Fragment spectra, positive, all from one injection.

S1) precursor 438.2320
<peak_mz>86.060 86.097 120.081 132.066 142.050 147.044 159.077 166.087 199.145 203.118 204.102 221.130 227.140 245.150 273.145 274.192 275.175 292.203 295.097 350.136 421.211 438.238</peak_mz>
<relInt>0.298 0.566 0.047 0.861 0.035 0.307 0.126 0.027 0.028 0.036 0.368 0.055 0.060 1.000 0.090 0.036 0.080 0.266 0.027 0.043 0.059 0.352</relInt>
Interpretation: By mass alone: 159.077 C6H11N2O3+, 132.066 C5H10NO3+, 86.097 C5H12N+, 86.060 C4H8NO+. No confident formula. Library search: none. Elutes at 137 s.

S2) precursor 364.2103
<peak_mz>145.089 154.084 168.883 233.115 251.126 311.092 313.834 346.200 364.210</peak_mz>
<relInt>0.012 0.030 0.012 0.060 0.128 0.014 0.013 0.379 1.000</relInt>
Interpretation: Likely formula C18H31NO5 ([M+Na]+, ion C18H31NNaO5+). Elutes at 153 s.
Peaks: 154.084 = C6H13NNaO2+ | 233.115 = C12H18NaO3+ | 251.126 = C12H20NaO4+ | 346.200 = C18H29NNaO4+ | 364.210 = C18H31NNaO5+ precursor

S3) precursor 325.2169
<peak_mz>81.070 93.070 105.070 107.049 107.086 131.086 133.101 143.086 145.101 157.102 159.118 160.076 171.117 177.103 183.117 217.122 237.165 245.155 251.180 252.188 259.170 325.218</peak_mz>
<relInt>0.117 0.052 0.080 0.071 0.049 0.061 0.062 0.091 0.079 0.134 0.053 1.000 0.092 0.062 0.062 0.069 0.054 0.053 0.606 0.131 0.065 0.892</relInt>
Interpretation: The ion is C22H29O2+. Elutes at 160 s.

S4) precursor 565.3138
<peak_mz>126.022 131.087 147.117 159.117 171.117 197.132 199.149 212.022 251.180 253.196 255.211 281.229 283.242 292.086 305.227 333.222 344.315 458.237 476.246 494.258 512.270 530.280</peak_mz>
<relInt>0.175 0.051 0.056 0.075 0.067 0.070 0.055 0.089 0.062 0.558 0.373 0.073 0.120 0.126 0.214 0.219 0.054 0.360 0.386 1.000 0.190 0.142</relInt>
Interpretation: By mass alone: 171.117 C13H15+, 159.117 C12H15+, 147.117 C11H15+. No confident formula. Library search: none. Elutes at 181 s.

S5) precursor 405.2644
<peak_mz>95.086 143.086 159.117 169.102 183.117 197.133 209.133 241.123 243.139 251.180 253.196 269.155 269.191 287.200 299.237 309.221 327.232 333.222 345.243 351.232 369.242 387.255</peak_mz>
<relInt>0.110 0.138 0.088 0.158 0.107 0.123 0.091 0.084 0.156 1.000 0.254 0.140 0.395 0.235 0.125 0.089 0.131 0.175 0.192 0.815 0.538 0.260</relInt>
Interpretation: The ion is C24H37O5+. Likely class: Steroids and steroid derivatives. Elutes at 184 s.
Peaks: 95.086 = C7H11+ | 143.086 = C11H11+ | 159.117 = C12H15+ | 169.102 = C13H13+ | 183.117 = C14H15+ | 197.133 = C15H17+ | 209.133 = C16H17+ | 243.139 = C16H19O2+ | 253.196 = C19H25+ | 269.191 = C19H25O+ | 287.200 = C19H27O2+ | 299.237 = C21H31O+ | 309.221 = C22H29O+ | 327.232 = C22H31O2+ | 333.222 = C24H29O+ | 345.243 = C22H33O3+ | 351.232 = C24H31O2+ | 369.242 = C24H33O3+ | 387.255 = C24H35O4+

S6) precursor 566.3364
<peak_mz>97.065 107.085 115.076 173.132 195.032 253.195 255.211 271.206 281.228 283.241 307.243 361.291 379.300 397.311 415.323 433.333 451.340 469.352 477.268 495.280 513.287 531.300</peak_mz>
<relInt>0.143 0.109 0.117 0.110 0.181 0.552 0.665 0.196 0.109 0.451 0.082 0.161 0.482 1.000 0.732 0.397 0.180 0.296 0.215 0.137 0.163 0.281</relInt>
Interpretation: Likely formula C27H48O9S ([M+NH4]+, ion C27H52NO9S+). Elutes at 197 s.

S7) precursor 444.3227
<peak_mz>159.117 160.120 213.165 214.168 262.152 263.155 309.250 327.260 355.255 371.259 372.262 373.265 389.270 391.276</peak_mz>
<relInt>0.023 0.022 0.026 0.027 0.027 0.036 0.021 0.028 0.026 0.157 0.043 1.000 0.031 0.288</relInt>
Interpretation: Best ion formula, uncertain: C26H42N3O3+. Elutes at 207 s.
Peaks: 371.259 = C24H35O3+ | 373.265 = C26H33N2+ | 391.276 = C26H35N2O+

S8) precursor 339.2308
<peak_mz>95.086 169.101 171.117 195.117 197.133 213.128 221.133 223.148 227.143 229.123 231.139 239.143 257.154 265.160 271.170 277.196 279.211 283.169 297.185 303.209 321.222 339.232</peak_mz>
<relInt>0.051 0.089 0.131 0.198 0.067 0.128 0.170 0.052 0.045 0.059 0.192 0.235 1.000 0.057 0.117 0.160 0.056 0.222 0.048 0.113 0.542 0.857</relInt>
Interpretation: Best ion formula, uncertain: C23H31O2+. Elutes at 211 s.
Peaks: 95.086 = C7H11+ | 169.101 = C13H13+ | 171.117 = C13H15+ | 195.117 = C15H15+ | 197.133 = C15H17+ | 213.128 = C15H17O+ | 221.133 = C17H17+ | 223.148 = C17H19+ | 227.143 = C16H19O+ | 229.123 = C15H17O2+ | 231.139 = C15H19O2+ | 239.143 = C17H19O+ | 257.154 = C17H21O2+ | 271.170 = C18H23O2+ | 277.196 = C21H25+ | 279.211 = C21H27+ | 283.169 = C19H23O2+ | 297.185 = C20H25O2+ | 321.222 = C23H29O+ | 339.232 = C23H31O2+ precursor

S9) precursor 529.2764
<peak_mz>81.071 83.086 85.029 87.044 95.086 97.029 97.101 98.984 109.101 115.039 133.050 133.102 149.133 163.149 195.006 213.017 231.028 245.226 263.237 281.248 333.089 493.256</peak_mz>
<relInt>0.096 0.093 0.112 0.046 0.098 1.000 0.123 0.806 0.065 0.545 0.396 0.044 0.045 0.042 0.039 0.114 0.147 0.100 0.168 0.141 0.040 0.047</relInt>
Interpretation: Ranked ion formulas (unconfirmed): C23H46O11P+, score 0.64; C28H42NaO8+, score 0.12. Top candidate: [M+H]+ of C23H45O11P. If C23H46O11P+: peaks explained: 493.256 C23H42O9P+, 281.248 C18H33O2+, 263.237 C18H31O+, 213.017 C5H10O7P+, 163.149 C12H19+, 149.133 C11H17+, 133.102 C10H13+, 133.050 C5H9O4+, 115.039 C5H7O3+, 109.101 C8H13+, 98.984 H4O4P+, 97.101 C7H13+, 97.029 C5H5O2+, 95.086 C7H11+, 87.044 C4H7O2+, 85.029 C4H5O2+, 83.086 C6H11+, 81.071 C6H9+. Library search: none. Elutes at 228 s.

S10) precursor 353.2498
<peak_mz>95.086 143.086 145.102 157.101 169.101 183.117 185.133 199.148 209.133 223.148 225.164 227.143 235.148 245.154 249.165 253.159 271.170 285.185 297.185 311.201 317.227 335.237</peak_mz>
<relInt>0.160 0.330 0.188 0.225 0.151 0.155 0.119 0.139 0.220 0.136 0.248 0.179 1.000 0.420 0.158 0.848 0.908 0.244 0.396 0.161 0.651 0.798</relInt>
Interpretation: By mass alone: 145.102 C11H13+, 143.086 C11H11+, 95.086 C7H11+. No confident formula. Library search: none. Elutes at 237 s.

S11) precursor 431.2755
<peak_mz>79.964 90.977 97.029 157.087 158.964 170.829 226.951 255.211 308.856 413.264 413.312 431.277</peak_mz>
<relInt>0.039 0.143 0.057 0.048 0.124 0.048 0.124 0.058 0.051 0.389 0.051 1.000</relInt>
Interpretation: Best ion formula, uncertain: C24H40NaO5+. Elutes at 249 s.

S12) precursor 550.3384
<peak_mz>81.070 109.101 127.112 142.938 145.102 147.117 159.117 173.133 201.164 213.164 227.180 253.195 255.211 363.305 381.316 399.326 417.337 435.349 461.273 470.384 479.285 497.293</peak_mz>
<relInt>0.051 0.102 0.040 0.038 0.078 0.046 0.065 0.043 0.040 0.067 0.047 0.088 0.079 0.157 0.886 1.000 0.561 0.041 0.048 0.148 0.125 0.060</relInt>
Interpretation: Likely formula C27H48O8S ([M+NH4]+, ion C27H52NO8S+). Elutes at 249 s.

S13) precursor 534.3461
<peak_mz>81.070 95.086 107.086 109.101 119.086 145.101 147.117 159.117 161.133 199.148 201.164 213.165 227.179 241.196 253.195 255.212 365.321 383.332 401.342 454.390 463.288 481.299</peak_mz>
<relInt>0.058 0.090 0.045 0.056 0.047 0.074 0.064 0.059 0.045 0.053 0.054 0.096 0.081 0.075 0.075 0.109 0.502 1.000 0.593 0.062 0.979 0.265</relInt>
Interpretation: Likely formula C27H48O7S ([M+NH4]+, ion C27H52NO7S+). Elutes at 298 s.

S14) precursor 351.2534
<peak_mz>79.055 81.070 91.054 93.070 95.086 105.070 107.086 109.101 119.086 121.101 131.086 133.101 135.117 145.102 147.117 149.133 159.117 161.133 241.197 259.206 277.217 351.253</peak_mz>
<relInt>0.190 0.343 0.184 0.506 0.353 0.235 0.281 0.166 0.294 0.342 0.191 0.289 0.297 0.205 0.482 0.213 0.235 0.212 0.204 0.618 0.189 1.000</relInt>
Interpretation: Likely formula C21H34O4 ([M+H]+, ion C21H35O4+). Elutes at 334 s.
Peaks: 79.055 = C6H7+ | 81.070 = C6H9+ | 91.054 = C7H7+ | 93.070 = C7H9+ | 95.086 = C7H11+ | 105.070 = C8H9+ | 107.086 = C8H11+ | 109.101 = C8H13+ | 119.086 = C9H11+ | 121.101 = C9H13+ | 131.086 = C10H11+ | 133.101 = C10H13+ | 135.117 = C10H15+ | 145.102 = C11H13+ | 147.117 = C11H15+ | 149.133 = C11H17+ | 159.117 = C12H15+ | 161.133 = C12H17+ | 259.206 = C18H27O+ | 277.217 = C18H29O2+ | 351.253 = C21H35O4+ precursor

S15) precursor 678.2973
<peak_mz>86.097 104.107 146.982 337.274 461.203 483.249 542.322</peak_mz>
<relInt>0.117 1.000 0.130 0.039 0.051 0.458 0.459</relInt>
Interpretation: By mass alone: 104.107 C5H14NO+, 86.097 C5H12N+. No confident formula. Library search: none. Elutes at 337 s.

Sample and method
Sample origin: Mus musculus
Instrument: Q Exactive
Sample metadata: extract: 50% methanol in water; method: LC-MS/MS positive mode, Q Exactive, C18; material: feces
Study: Sex differences in HCC mouse fecal
Keywords: bile acids, cholestasis, sex differences, fecal
